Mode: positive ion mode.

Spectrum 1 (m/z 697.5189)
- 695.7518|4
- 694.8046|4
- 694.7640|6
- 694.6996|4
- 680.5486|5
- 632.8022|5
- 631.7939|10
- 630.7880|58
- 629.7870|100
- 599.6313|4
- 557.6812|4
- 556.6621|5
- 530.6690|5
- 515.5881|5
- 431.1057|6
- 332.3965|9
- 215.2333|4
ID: Reads as inorganic or metal-containing ion. RT 11.2 min.

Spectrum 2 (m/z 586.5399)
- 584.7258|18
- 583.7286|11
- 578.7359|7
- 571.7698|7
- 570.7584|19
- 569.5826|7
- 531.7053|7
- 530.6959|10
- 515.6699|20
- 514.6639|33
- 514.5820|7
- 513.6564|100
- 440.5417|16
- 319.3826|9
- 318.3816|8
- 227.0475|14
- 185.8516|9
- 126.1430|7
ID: Reads as inorganic or metal-containing ion. RT 12.2 min.

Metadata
Organism: Cyanobacteria
MS platform: maXis
Method: maXis instrument
Data set: Cyanobacterial collection Plate31
